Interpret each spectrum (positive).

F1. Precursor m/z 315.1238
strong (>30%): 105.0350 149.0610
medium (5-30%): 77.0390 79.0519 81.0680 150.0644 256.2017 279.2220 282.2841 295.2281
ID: Likely Diethylene glycol dibenzoate, O=C(OCCOCCOC(=O)c1ccccc1)c1ccccc1 or a close isomer (C18H18O5, [M+H]+). Confidence 0.74. Retention time: 4.5 min.
Ranked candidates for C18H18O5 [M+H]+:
- Diethylene glycol dibenzoate, O=C(OCCOCCOC(=O)c1ccccc1)c1ccccc1 0.45
- other 0.55
Peak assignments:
- 77.0390 C6H5+
- 149.0610 C9H9O2+

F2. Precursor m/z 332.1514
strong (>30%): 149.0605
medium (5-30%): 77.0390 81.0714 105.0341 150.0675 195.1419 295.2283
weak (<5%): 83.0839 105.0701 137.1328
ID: The ion is C18H22NO5+. This scan alone may not settle the call. Confidence 0.95. Retention time: 4.5 min.
Peak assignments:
- 77.0390 C6H5+
- 105.0341 C7H5O+
- 105.0701 C8H9+
- 137.1328 C10H17+
- 149.0605 C9H9O2+
- 150.0675 C9H10O2+•

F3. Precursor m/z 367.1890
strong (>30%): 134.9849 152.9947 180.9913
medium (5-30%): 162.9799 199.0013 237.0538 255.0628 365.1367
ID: Likely formula C16H31O7P ([M+H]+, ion C16H32O7P+). Confidence 0.71. Retention time: 4.5 min.
Peak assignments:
- 134.9849 C3H4O4P+
- 152.9947 C3H6O5P+
- 162.9799 C4H4O5P+
- 199.0013 C4H8O7P+
- 237.0538 C8H14O6P+
- 255.0628 C8H16O7P+

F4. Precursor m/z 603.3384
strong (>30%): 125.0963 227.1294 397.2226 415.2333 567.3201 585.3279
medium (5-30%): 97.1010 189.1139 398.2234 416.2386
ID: Ion formula probably C30H51O12+. Retention time: 4.5 min.
Peak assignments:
- 97.1010 C7H13+
- 125.0963 C8H13O+
- 227.1294 C12H19O4+
- 397.2226 C21H33O7+
- 415.2333 C21H35O8+
- 567.3201 C30H47O10+
- 585.3279 C30H49O11+

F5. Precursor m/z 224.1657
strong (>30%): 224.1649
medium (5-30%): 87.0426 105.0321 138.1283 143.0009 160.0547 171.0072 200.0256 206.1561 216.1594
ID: The ion is C13H22NO2+. This scan alone may not settle the call. Retention time: 4.5 min.

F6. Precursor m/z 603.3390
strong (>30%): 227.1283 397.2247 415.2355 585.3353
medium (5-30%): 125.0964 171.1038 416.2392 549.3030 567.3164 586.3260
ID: Ion formula probably C30H51O12+. Retention time: 4.5 min.
Peak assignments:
- 125.0964 C8H13O+
- 227.1283 C12H19O4+
- 397.2247 C21H33O7+
- 415.2355 C21H35O8+

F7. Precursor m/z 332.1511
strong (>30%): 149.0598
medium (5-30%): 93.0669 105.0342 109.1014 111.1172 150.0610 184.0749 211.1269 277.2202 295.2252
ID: Ion formula probably C18H22NO5+. Confidence 0.55. Retention time: 4.5 min.
Peak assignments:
- 105.0342 C7H5O+
- 109.1014 C8H13+
- 111.1172 C8H15+
- 149.0598 C9H9O2+

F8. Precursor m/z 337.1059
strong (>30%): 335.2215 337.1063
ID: The ion is C18H18NaO5+. This ion alone may not settle the call. Retention time: 4.5 min.

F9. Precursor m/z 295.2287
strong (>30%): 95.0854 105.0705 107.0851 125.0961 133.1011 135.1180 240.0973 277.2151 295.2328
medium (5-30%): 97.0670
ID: The ion is C18H31O3+. Retention time: 4.5 min.

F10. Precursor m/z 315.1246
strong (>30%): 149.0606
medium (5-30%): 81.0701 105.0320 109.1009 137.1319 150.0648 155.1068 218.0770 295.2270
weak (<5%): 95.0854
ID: [M+H]+ of C18H18O5; best candidate, uncertain: Diethylene glycol dibenzoate, O=C(OCCOCCOC(=O)c1ccccc1)c1ccccc1. This scan alone may not settle the call. Confidence 0.58. Retention time: 4.5 min.
Ranked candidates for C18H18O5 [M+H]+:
- Diethylene glycol dibenzoate, O=C(OCCOCCOC(=O)c1ccccc1)c1ccccc1 0.58
- other 0.42
Peak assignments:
- 81.0701 C6H9+
- 95.0854 C7H11+
- 109.1009 C8H13+
- 149.0606 C9H9O2+

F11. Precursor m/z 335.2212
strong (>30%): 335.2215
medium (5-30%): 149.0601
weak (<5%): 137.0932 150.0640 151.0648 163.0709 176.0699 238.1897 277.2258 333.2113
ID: Ion formula probably C18H32NaO4+. This scan alone may not settle the call. Retention time: 4.5 min.

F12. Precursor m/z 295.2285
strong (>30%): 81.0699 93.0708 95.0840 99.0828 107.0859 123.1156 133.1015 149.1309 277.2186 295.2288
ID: The ion is C18H31O3+. Retention time: 4.5 min.

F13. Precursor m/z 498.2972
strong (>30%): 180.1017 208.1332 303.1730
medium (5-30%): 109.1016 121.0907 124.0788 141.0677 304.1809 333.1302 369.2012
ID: Fragments with one fitting formula: 109.1016 C8H13+. Retention time: 4.6 min.

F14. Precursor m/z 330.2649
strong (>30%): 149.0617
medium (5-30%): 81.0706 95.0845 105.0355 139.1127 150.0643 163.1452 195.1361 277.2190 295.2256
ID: Ion formula probably C18H36NO4+. Some main peaks are unassigned, so the spectrum may be mixed. Retention time: 4.6 min.

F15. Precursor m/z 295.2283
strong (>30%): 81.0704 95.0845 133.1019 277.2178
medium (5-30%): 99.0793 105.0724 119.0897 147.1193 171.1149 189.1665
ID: The ion is C18H31O3+. Some main peaks are unassigned, so the spectrum may be mixed. Retention time: 4.6 min.

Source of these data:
Source: Homo sapiens
MS platform: maXis
Preparation in this study: Stool extracted with 90% ethanol, diluted 2x, injected in 50% methanol; C18 reversed-phase UHPLC, Bruker maXis Impact QTOF, positive mode LC-MS/MS.
Treatment: antibiotic use: Never
Clinical group: rotavirus vaccine responder
Cesarean delivery: Yes
Material: stool
Extract: 90% ethanol
Study: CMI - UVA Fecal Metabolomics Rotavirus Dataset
